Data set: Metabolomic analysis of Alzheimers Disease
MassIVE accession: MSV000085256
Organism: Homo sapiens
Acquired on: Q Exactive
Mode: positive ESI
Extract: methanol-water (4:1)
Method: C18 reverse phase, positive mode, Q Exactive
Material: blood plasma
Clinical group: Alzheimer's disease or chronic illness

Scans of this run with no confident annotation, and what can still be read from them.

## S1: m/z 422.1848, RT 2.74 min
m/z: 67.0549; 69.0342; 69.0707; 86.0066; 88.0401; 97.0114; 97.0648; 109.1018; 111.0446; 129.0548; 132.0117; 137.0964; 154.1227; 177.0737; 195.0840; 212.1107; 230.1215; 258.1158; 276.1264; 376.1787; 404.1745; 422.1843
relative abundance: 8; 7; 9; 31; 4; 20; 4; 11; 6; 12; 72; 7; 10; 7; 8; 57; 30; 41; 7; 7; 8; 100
Precursor loses H2O to 404.1745. Fragments with one fitting formula: 137.0964 C9H13O+, 129.0548 C6H9O3+, 111.0446 C6H7O2+, 109.1018 C8H13+, 97.0648 C6H9O+, 88.0401 C3H6NO2+, 69.0342 C4H5O+, 67.0549 C5H7+. No confident formula. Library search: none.

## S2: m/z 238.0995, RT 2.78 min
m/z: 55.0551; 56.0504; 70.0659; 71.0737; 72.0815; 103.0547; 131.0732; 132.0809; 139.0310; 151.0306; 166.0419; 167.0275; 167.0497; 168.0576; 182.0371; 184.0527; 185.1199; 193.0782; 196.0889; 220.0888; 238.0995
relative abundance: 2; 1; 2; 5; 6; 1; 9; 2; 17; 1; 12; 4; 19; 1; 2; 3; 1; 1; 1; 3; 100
[M+H-H2O]+ of C13H18ClNO2; best candidate, uncertain: Radafaxine, CC1NC(C)(C)COC1(O)c1cccc(Cl)c1. Likely class: Oxazinanes. Estimated probability 0.67.
Peak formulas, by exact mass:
- 55.0551: C4H7+
- 56.0504: C3H6N+
- 70.0659: C4H8N+
- 72.0815: C4H10N+
- 103.0547: C8H7+
- 131.0732: C9H9N+•
- 132.0809: C9H10N+
- 139.0310: C8H8Cl+ (loss of C5H9NO)
- 166.0419: C9H9ClN+ (loss of C4H8O)
- 167.0497: C9H10ClN+•
- 168.0576: C9H11ClN+ (loss of C4H6O)
- 182.0371: C9H9ClNO+ (loss of C4H8)
- 184.0527: C9H11ClNO+ (loss of C4H6)
- 196.0889: C11H15ClN+ (loss of C2H2O)
- 220.0888: C13H15ClN+ (loss of H2O)
- 238.0995: precursor
Ranked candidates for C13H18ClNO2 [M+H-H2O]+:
- 0.67 Radafaxine, CC1NC(C)(C)COC1(O)c1cccc(Cl)c1
- 0.23 hydroxybupropion, CC(NC(C)(C)CO)C(=O)c1cccc(Cl)c1
- 0.10 something else

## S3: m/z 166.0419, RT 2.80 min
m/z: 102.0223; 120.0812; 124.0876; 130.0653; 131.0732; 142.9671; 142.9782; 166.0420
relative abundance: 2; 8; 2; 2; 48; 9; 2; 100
Best ion formula, uncertain: C9H9ClN+. Possibly formed in the source. Estimated probability 0.88.
Peak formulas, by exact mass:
- 130.0653: C9H8N+ (loss of HCl)
- 131.0732: C9H9N+•
- 166.0420: precursor

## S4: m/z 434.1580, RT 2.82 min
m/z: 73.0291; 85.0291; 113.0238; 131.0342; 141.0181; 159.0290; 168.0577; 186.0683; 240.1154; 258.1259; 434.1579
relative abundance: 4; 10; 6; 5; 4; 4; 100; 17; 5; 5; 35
Best ion formula, uncertain: C19H29ClNO8+. Estimated probability 0.70.
Peak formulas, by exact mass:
- 85.0291: C4H5O2+
- 113.0238: C5H5O3+
- 131.0342: C5H7O4+
- 159.0290: C6H7O5+
- 168.0577: C9H11ClN+
- 186.0683: C9H13ClNO+
- 240.1154: C13H19ClNO+
- 258.1259: C13H21ClNO2+
- 434.1579: precursor

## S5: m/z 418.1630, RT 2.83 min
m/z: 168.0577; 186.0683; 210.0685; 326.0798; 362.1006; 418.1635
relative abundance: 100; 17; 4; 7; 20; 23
Likely CC(NC(C)(C)C)C(OC1OC(C(=O)O)C(O)C(O)C1O)c1cccc(Cl)c1 or a close isomer (C19H28ClNO7, [M+H]+). Estimated probability 0.74.
Peak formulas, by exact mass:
- 168.0577: C9H11ClN+
- 186.0683: C9H13ClNO+
- 210.0685: C11H13ClNO+
- 362.1006: C15H21ClNO7+ (loss of C4H8)
- 418.1635: precursor
Ranked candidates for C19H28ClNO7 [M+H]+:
- 0.74 CC(NC(C)(C)C)C(OC1OC(C(=O)O)C(O)C(O)C1O)c1cccc(Cl)c1
- 0.09 CC(C(O)c1cccc(Cl)c1)N(C1OC(C(=O)O)C(O)C(O)C1O)C(C)(C)C
- 0.17 something else

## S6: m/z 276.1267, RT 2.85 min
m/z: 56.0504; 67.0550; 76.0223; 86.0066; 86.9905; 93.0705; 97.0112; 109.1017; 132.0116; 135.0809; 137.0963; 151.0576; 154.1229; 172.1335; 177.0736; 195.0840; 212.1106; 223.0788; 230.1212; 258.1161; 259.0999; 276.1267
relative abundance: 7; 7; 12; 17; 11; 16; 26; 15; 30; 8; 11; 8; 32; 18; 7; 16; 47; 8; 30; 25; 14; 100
[M+H]+ of C12H21NO4S; best candidate, uncertain: 2-(7-carboxyheptyl)-1,3-thiazolidine-4-carboxylic acid, O=C(O)CCCCCCCC1NC(C(=O)O)CS1. Likely class: Carboxylic acids and derivatives. Estimated probability 0.68.
Peak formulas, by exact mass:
- 56.0504: C3H6N+
- 67.0550: C5H7+
- 76.0223: C2H6NS+
- 86.0066: C3H4NS+
- 86.9905: C3H3OS+
- 93.0705: C7H9+
- 97.0112: C5H5S+
- 109.1017: C8H13+
- 132.0116: C4H6NO2S+
- 135.0809: C9H11O+
- 137.0963: C9H13O+
- 151.0576: C9H11S+
- 154.1229: C9H16NO+
- 172.1335: C9H18NO2+
- 177.0736: C11H13S+ (loss of CH9NO4)
- 195.0840: C11H15OS+ (loss of CH7NO3)
- 212.1106: C11H18NOS+ (loss of CH2O2 + H2O)
- 223.0788: C12H15O2S+ (loss of 2 H2O + NH3)
- 230.1212: C11H20NO2S+ (loss of CH2O2)
- 258.1161: C12H20NO3S+ (loss of H2O)
- 259.0999: C12H19O4S+ (loss of NH3)
- 276.1267: precursor
Ranked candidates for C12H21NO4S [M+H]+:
- 0.68 2-(7-carboxyheptyl)-1,3-thiazolidine-4-carboxylic acid, O=C(O)CCCCCCCC1NC(C(=O)O)CS1
- 0.32 something else

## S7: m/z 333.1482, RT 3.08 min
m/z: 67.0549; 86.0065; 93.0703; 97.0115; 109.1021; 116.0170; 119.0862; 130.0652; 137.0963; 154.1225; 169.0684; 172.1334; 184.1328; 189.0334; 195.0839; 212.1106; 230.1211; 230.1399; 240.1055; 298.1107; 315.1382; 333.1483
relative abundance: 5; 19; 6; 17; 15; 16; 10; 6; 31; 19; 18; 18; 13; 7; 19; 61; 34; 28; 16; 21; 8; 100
Likely formula C14H24N2O5S ([M+H]+, ion C14H25N2O5S+). Likely class: Carboxylic acids and derivatives. Estimated probability 0.90.
Peak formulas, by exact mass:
- 67.0549: C5H7+
- 86.0065: C3H4NS+
- 93.0703: C7H9+
- 97.0115: C5H5S+
- 109.1021: C8H13+
- 116.0170: C4H6NOS+
- 119.0862: C9H11+
- 130.0652: C9H8N+
- 137.0963: C9H13O+
- 154.1225: C9H16NO+
- 169.0684: C9H13OS+
- 172.1334: C9H18NO2+
- 189.0334: C6H9N2O3S+
- 195.0839: C11H15OS+
- 212.1106: C11H18NOS+
- 230.1211: C11H20NO2S+
- 230.1399: C11H20NO4+
- 240.1055: C12H18NO2S+ (loss of C2H7NO3)
- 315.1382: C14H23N2O4S+ (loss of H2O)
- 333.1483: precursor
Ranked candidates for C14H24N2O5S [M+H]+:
- 0.17 O=C(O)CCCCCCCC1NC(C(=O)NCC(=O)O)CS1 (in silico)
- 0.83 something else

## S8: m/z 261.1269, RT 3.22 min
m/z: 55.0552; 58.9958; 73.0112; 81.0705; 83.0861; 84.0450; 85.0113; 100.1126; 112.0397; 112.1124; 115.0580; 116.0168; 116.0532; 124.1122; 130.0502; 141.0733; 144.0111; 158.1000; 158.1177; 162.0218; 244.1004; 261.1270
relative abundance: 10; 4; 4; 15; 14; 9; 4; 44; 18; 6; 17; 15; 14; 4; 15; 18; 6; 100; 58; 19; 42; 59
[M+H]+ of C11H20N2O3S; a weak lead is 2-[(2-pentyl-1,3-thiazolidine-4-carbonyl)amino]acetic acid, CCCCCC1NC(C(=O)NCC(=O)O)CS1 or something close to it. Likely class: Carboxylic acids and derivatives. Estimated probability 0.66.
Peak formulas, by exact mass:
- 55.0552: C4H7+
- 73.0112: C3H5S+
- 81.0705: C6H9+
- 83.0861: C6H11+
- 84.0450: C4H6NO+
- 85.0113: C4H5S+
- 100.1126: C6H14N+
- 112.0397: C5H6NO2+
- 112.1124: C7H14N+
- 115.0580: C6H11S+
- 116.0168: C4H6NOS+
- 116.0532: C5H10NS+
- 130.0502: C5H8NO3+
- 141.0733: C8H13S+
- 144.0111: C5H6NO2S+
- 158.1000: C8H16NS+
- 158.1177: C8H16NO2+
- 162.0218: C5H8NO3S+ (loss of C6H13N)
- 244.1004: C11H18NO3S+ (loss of NH3)
- 261.1270: precursor
Ranked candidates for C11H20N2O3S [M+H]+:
- 0.66 2-[(2-pentyl-1,3-thiazolidine-4-carbonyl)amino]acetic acid, CCCCCC1NC(C(=O)NCC(=O)O)CS1
- 0.34 something else

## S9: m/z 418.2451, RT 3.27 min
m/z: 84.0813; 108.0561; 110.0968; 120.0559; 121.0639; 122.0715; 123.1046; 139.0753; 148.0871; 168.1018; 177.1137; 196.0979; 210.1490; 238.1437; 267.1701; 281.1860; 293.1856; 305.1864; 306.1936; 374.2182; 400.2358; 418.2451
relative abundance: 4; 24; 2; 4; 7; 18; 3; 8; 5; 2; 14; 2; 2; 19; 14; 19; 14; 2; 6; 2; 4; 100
Likely formula C21H31N5O4 ([M+H]+, ion C21H32N5O4+). Likely class: Diazinanes. Estimated probability 0.84.
Peak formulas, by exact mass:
- 84.0813: C5H10N+
- 108.0561: C5H6N3+
- 110.0968: C7H12N+
- 120.0559: C6H6N3+
- 121.0639: C6H7N3+•
- 122.0715: C6H8N3+
- 139.0753: C8H11O2+
- 148.0871: C8H10N3+
- 168.1018: C9H14NO2+
- 196.0979: C10H14NO3+
- 210.1490: C12H20NO2+
- 267.1701: C12H21N5O2+•
- 281.1860: C13H23N5O2+•
- 293.1856: C14H23N5O2+•
- 305.1864: C17H25N2O3+
- 306.1936: C15H24N5O2+
- 400.2358: C21H30N5O3+ (loss of H2O)
- 418.2451: precursor
Ranked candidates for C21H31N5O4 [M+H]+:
- 0.07 O=C1CC2(CCCC2)C(O)C(=O)N1CCCC[N+]1([O-])CCN(c2ncccn2)CC1 (in silico)
- 0.05 O=C1CC2(CCC(O)C2)CC(=O)N1CCCC[N+]1([O-])CCN(c2ncccn2)CC1 (in silico)
- 0.03 O=C1CC2(CCCC2)C(C(=O)NCCCC[N+]2([O-])CCN(c3ncccn3)CC2)O1 (in silico)
- 0.03 O=C1CC2(CCCC2O)CC(=O)N1CCCC[N+]1([O-])CCN(c2ncccn2)CC1 (in silico)
- 0.82 something else

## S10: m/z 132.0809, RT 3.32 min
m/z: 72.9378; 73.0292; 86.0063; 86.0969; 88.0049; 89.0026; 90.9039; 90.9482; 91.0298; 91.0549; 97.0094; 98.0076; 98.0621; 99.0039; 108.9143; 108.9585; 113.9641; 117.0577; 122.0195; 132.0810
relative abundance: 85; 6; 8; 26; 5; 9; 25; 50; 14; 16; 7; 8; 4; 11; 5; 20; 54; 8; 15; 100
Best ion formula, uncertain: C9H10N+. Much of the strong signal is not assigned to this ion.

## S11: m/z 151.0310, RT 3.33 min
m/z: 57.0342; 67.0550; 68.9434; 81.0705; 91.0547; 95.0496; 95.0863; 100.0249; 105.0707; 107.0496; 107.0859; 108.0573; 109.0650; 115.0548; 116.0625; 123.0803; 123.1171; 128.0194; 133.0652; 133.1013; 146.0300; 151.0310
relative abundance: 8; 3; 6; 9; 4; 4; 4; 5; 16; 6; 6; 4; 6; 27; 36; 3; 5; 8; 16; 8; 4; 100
Best ion formula, uncertain: C9H8Cl+. The call may need more than this one scan.

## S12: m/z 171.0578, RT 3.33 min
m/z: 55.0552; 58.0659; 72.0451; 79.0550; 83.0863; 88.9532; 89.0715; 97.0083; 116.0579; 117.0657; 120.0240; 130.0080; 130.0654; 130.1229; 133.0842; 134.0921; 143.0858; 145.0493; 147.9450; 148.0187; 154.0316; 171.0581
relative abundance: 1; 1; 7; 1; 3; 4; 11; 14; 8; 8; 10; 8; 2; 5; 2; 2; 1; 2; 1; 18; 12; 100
Precursor loses NH3 to 154.0316. Fragments with one fitting formula: 83.0863 C6H11+, 79.0550 C6H7+, 72.0451 C3H6NO+. No confident formula. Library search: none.

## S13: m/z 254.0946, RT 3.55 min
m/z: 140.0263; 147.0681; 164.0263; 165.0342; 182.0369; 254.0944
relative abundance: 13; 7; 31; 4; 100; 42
Best ion formula, uncertain: C13H17ClNO2+. Estimated probability 0.70.
Peak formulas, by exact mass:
- 140.0263: C7H7ClN+
- 164.0263: C9H7ClN+ (loss of C4H10O2)
- 182.0369: C9H9ClNO+ (loss of C4H8O)
- 254.0944: precursor

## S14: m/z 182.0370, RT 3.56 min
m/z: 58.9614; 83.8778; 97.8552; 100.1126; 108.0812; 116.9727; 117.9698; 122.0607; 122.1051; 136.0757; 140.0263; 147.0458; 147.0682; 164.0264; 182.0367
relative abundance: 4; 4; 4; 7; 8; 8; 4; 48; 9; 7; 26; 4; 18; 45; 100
Likely formula C9H8ClNO ([M+H]+, ion C9H9ClNO+). Estimated probability 0.76.
Peak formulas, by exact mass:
- 122.0607: C7H8NO+ (loss of C2HCl)
- 140.0263: C7H7ClN+ (loss of C2H2O)
- 147.0682: C9H9NO+•
- 164.0264: C9H7ClN+ (loss of H2O)
- 182.0367: precursor
Ranked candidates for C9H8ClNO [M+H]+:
- 0.13 2-chloro-7,8-dihydroquinolin-8-ol, OC1CC=Cc2ccc(Cl)nc21
- 0.10 7-chloro-2,3-dihydro-1H-quinolin-4-one, O=C1CCNc2cc(Cl)ccc21
- 0.04 8-chloro-2-methyl-4H-3,1-benzoxazine, CC1=Nc2c(Cl)cccc2CO1
- 0.73 something else

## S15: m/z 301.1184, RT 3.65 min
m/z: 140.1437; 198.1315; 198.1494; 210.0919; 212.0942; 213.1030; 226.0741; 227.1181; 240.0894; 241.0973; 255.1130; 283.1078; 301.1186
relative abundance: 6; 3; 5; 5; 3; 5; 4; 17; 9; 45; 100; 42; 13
Likely formula C16H16N2O4 ([M+H]+, ion C16H17N2O4+). Estimated probability 0.85.
Peak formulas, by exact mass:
- 210.0919: C14H12NO+ (loss of C2H5NO3)
- 213.1030: C13H13N2O+ (loss of C3H4O3)
- 227.1181: C14H15N2O+ (loss of C2H2O3)
- 241.0973: C14H13N2O2+ (loss of C2H4O2)
- 255.1130: C15H15N2O2+ (loss of CH2O2)
- 283.1078: C16H15N2O3+ (loss of H2O)
- 301.1186: precursor
Ranked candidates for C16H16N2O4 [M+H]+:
- 0.05 C=CC1=C(C)C(=CC2=C(C)C(=CCC(=O)O)C(=O)N2)NC1=O (in silico)
- 0.05 C=CC1=C(C)C(=O)NC1=CC1=C(C)C(=CCC(=O)O)C(=O)N1 (in silico)
- 0.90 something else

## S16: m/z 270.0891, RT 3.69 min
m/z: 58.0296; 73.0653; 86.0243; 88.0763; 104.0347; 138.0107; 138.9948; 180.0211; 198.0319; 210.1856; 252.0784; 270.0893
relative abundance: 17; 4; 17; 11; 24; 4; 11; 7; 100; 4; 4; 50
Best ion formula, uncertain: C13H17ClNO3+. Estimated probability 0.66.
Peak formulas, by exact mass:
- 58.0296: C2H4NO+
- 73.0653: C4H9O+
- 86.0243: C3H4NO2+
- 88.0763: C4H10NO+
- 104.0347: C3H6NO3+
- 138.0107: C7H5ClN+
- 138.9948: C7H4ClO+
- 180.0211: C9H7ClNO+ (loss of C4H10O2)
- 198.0319: C9H9ClNO2+ (loss of C4H8O)
- 270.0893: precursor

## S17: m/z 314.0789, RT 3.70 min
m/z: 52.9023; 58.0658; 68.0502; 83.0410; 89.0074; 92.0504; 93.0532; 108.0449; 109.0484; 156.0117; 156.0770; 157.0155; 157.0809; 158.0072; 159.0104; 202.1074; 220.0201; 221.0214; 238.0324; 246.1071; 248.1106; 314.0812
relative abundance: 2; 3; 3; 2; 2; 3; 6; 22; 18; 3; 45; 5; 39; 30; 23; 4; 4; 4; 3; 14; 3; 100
Fragments with one fitting formula: 156.0770 C6H10N3O2+, 108.0449 C6H6NO+, 68.0502 C4H6N+, 58.0658 C3H8N+. No confident formula. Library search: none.

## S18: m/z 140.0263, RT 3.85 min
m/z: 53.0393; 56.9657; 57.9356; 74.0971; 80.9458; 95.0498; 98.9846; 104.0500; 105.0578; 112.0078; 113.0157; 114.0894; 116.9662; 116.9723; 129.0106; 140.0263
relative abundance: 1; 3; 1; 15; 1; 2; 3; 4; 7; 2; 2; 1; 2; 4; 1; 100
Precursor loses HCN to 113.0157, HCl to 104.0500. Fragments with one fitting formula: 104.0500 C7H6N+. No confident formula. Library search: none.

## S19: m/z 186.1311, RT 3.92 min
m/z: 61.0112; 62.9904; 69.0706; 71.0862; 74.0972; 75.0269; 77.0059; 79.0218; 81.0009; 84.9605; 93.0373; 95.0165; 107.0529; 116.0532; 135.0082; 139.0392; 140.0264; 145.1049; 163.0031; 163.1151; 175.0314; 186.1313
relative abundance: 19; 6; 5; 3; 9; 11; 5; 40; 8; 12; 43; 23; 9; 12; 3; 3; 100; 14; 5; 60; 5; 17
Best ion formula, uncertain: C10H20NS+. Possibly formed in the source. Much of the strong signal is not assigned to this ion.

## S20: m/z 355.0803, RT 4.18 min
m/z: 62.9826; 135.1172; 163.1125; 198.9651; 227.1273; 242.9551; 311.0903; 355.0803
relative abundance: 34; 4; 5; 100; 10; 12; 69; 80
Precursor loses CO2 to 311.0903. No confident formula. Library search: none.

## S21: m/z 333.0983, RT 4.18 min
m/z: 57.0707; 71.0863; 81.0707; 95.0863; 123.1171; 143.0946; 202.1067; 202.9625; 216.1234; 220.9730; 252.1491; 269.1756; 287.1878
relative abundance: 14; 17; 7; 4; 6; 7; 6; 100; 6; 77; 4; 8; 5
Fragments with one fitting formula: 123.1171 C9H15+. Ranked ion formulas (unconfirmed): C18H21O2S2+ (score 0.20, explains 47%). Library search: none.

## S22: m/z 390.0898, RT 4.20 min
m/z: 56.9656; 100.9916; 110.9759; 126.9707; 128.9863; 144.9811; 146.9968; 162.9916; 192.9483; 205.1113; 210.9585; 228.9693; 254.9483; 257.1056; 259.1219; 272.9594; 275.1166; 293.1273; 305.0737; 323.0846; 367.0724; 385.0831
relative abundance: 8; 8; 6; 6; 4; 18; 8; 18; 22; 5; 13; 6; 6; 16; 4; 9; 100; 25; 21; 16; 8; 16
Likely metal adduct ion. Estimated probability 0.52.
